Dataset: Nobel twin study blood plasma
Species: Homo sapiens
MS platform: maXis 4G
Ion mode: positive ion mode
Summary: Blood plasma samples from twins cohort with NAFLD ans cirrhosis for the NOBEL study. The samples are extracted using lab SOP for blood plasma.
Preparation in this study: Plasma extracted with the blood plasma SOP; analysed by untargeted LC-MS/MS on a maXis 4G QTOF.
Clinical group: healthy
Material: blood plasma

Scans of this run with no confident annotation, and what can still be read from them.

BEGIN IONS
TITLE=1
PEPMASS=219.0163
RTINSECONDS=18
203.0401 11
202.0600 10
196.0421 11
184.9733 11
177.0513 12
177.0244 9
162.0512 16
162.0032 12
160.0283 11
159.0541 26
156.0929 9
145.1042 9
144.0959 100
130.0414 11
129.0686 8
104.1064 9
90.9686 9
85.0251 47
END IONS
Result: Formula: undetermined. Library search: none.

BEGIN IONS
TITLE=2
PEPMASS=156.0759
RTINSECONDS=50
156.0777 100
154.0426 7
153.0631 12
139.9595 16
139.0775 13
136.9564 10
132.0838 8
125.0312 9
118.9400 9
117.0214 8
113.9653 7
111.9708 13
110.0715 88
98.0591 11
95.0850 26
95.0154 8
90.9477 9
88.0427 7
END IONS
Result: Mass differences fit CH2O2 to 110.0715. By mass alone: 110.0715 C5H8N3+, 95.0850 C7H11+. Often a marker: 110.0715 (histidine immonium); isomers are possible. Formula: undetermined. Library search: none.

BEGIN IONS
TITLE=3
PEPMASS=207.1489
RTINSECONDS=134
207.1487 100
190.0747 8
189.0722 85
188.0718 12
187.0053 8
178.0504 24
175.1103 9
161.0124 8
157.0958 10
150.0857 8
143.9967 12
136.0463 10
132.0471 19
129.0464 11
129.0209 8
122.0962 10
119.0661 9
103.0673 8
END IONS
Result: By mass alone: 122.0962 C8H12N+. Formula: undetermined. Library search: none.

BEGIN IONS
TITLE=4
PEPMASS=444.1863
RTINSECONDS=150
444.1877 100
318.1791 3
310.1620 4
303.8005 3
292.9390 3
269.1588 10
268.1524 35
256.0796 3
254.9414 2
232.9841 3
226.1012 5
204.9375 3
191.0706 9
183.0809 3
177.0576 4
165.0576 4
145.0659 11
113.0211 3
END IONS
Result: Formula: undetermined. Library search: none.

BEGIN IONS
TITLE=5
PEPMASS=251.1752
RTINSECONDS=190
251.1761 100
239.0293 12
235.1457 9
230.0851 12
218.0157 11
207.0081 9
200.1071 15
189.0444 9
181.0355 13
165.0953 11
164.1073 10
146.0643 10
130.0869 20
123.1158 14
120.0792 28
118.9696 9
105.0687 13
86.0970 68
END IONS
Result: The ion is C14H23N2O2+.

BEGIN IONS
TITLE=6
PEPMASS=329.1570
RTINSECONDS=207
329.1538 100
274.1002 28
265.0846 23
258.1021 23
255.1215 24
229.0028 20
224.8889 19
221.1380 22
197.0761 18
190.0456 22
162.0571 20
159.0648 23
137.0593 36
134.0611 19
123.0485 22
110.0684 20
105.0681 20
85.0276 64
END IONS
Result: By mass alone: 159.0648 C7H11O4+, 137.0593 C8H9O2+. Formula: undetermined. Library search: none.

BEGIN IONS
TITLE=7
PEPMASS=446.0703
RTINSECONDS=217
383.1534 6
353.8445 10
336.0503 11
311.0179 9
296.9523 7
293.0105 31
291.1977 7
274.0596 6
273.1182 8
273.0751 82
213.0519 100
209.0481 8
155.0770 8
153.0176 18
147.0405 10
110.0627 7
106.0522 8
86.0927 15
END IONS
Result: By mass alone: 153.0176 C7H5O4+. Formula: undetermined. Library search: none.

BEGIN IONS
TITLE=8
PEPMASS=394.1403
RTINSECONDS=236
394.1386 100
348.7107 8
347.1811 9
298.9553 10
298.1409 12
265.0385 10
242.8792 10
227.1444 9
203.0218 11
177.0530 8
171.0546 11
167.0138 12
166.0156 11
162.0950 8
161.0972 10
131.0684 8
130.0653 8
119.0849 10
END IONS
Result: The ion is C19H22ClN5NaO+. Another ion of the same compound would help confirm this.

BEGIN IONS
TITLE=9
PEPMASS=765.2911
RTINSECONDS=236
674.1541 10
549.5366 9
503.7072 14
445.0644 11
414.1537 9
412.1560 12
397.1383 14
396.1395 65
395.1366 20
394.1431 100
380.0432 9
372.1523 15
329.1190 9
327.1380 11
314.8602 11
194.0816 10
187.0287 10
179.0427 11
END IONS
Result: [2M+Na]+ of C19H22ClN5O; best candidate, uncertain: Trazodone, O=c1n(CCCN2CCN(c3cccc(Cl)c3)CC2)nc2ccccn12. Another ion of the same compound would help confirm this. Confidence 0.50.
Assigned peaks: m/z 329.1190 C10H14N10NaO2+ | m/z 396.1395 C10H25Cl2N9NaO2+

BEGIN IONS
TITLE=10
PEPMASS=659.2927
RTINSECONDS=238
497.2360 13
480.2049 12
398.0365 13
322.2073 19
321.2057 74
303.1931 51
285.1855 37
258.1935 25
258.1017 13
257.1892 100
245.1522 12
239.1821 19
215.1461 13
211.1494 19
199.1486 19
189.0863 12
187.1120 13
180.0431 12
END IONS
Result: Formula: undetermined. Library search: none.

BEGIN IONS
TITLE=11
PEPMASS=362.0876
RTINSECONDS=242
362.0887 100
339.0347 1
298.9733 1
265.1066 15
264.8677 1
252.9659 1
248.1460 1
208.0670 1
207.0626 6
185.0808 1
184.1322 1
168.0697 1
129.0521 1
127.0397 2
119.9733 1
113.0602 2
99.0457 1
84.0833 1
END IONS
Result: The ion is C12H21NNaO8S+.

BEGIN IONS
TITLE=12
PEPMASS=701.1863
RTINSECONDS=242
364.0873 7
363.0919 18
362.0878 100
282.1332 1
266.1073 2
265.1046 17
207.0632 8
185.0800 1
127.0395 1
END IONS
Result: Tentatively topiramate, CC1(C)OC2COC3(COS(N)(=O)=O)OC(C)(C)OC3C2O1 or a related isomer (C12H21NO8S, [2M+Na]+). Another ion of the same compound would help confirm this. Confidence 0.52.
Assigned peaks: m/z 207.0632 C9H12NaO4+

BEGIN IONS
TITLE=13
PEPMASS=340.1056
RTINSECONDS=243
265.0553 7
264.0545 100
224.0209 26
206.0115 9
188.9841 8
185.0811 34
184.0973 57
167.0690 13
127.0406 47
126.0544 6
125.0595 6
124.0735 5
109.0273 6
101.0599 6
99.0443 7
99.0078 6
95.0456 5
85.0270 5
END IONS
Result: The ion is C12H22NO8S+. Another ion of the same compound would help confirm this. Confidence 0.97.
Assigned peaks: m/z 99.0078 C4H3O3+ | m/z 99.0443 C5H7O2+ | m/z 101.0599 C5H9O2+ | m/z 109.0273 C6H5O2+ | m/z 125.0595 C7H9O2+ | m/z 126.0544 C6H8NO2+ | m/z 127.0406 C9H5N+• | m/z 167.0690 C9H11O3+ | m/z 184.0973 C9H14NO3+ | m/z 185.0811 C9H13O4+ | m/z 206.0115 C6H8NO5S+ | m/z 224.0209 C6H10NO6S+

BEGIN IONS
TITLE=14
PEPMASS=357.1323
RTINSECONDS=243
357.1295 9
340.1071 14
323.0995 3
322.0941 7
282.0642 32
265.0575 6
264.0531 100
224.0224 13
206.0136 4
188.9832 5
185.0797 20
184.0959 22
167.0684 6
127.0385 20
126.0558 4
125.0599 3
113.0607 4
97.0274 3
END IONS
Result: Likely topiramate, CC1(C)OC2COC3(COS(N)(=O)=O)OC(C)(C)OC3C2O1 or a close isomer (C12H21NO8S, [M+NH4]+). Class: Dioxolopyrans. Confidence 0.89.
Possible structures for C12H21NO8S [M+NH4]+ (probability): topiramate, CC1(C)OC2COC3(COS(N)(=O)=O)OC(C)(C)OC3C2O1: 0.89 | other: 0.11
Assigned peaks: m/z 127.0385 C6H7O3+ | m/z 184.0959 C9H14NO3+ | m/z 185.0797 C9H13O4+ | m/z 224.0224 C6H10NO6S+ | m/z 264.0531 C9H14NO6S+ loss of C3H11NO2 | m/z 282.0642 C9H16NO7S+ loss of C3H9NO | m/z 322.0941 C12H20NO7S+ loss of H2O + NH3 | m/z 357.1295 C12H25N2O8S+ (precursor)

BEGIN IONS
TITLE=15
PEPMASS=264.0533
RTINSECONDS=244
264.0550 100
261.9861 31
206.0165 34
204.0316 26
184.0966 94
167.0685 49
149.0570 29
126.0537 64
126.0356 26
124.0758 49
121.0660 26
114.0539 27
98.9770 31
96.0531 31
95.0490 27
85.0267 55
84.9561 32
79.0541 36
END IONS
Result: Mass differences fit C2H4O2 to 204.0316, SO3 to 184.0966. By mass alone: 124.0758 C7H10NO+, 95.0490 C6H7O+, 79.0541 C6H7+. Formula: undetermined. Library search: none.

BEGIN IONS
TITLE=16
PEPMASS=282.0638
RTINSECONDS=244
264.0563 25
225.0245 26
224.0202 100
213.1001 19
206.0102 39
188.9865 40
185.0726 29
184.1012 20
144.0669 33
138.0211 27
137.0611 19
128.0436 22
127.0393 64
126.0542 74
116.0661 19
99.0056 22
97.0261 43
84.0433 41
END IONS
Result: By mass alone: 126.0542 C6H8NO2+. Formula: undetermined. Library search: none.

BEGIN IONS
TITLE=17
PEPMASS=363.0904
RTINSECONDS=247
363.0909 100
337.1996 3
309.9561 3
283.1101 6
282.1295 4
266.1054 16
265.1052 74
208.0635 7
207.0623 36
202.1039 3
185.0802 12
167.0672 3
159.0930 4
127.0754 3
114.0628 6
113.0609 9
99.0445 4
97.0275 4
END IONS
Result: Ion formula probably C12H21NNaO8S+. What was isolated is the M+1 isotope of that ion.

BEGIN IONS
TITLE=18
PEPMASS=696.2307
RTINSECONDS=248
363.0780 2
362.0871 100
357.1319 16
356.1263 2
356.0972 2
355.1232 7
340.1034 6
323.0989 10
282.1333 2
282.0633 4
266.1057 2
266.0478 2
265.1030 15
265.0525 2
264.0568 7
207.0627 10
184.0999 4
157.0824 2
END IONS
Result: Likely topiramate, CC1(C)OC2COC3(COS(N)(=O)=O)OC(C)(C)OC3C2O1 or a close isomer (C12H21NO8S, [2M+NH4]+). Another ion of the same compound would help confirm this. Confidence 0.83.
Assigned peaks: m/z 282.0633 C9H16NO7S+ | m/z 340.1034 C16H22NO3S2+

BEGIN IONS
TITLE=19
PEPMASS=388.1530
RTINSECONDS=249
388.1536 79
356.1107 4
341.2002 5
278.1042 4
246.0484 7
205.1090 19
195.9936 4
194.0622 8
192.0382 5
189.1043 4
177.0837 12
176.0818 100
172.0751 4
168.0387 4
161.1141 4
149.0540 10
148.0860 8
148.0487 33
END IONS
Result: Ion formula probably C19H23ClN5O2+. This scan alone may not settle the call. Confidence 0.72.
Assigned peaks: m/z 148.0860 C8H10N3+ | m/z 176.0818 C9H10N3O+ | m/z 205.1090 C9H18ClN2O+ | m/z 278.1042 C14H17ClN3O+ | m/z 388.1536 C19H23ClN5O2+ (precursor)

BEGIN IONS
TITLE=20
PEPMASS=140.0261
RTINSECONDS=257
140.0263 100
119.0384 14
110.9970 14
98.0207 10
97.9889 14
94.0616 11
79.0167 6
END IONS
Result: The ion is C7H7ClN+. Possibly formed in the source.

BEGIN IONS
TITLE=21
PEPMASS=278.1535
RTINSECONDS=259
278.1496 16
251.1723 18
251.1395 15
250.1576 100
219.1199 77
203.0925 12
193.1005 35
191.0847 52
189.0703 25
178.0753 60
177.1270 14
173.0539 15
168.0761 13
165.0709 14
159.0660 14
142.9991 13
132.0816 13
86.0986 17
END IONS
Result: Mass differences fit CO to 250.1576. Formula: undetermined. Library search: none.

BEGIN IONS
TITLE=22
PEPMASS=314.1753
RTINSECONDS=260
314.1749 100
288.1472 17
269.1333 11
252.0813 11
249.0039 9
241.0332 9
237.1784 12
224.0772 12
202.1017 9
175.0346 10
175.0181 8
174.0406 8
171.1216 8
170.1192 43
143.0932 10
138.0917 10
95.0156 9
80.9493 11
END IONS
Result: Formula: undetermined. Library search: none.

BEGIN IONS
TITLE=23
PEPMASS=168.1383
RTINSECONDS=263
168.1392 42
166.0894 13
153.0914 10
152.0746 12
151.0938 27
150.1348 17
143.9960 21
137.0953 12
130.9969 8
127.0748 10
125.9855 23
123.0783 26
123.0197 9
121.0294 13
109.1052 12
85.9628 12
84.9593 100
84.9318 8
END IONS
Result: Mass differences fit CH5N to 137.0953. Formula: undetermined. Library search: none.

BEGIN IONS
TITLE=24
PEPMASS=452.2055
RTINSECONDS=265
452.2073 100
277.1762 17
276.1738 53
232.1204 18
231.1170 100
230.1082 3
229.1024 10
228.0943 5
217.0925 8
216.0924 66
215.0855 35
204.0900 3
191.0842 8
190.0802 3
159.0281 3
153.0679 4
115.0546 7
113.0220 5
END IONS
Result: [M+H]+ of C26H29NO6; best candidate, uncertain: C[N+](C)(CCC=C1c2ccccc2C=Cc2ccccc21)C1OC(C(=O)[O-])C(O)C(O)C1O. Confidence 0.60.
Possible structures for C26H29NO6 [M+H]+ (probability): C[N+](C)(CCC=C1c2ccccc2C=Cc2ccccc21)C1OC(C(=O)[O-])C(O)C(O)C1O: 0.60 | other: 0.40
Assigned peaks: m/z 115.0546 C9H7+ | m/z 191.0842 C15H11+ | m/z 215.0855 C17H11+ | m/z 216.0924 C17H12+• | m/z 231.1170 C18H15+ | m/z 276.1738 C20H22N+ | m/z 452.2073 C26H30NO6+ (precursor)

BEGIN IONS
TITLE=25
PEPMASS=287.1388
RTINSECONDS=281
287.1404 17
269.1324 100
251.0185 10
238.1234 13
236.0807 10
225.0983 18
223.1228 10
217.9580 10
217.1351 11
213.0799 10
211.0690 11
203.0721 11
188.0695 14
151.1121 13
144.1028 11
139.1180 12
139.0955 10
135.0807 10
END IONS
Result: Ion C16H19N2O3+, likely [M+H]+ of C16H18N2O3; structure open.
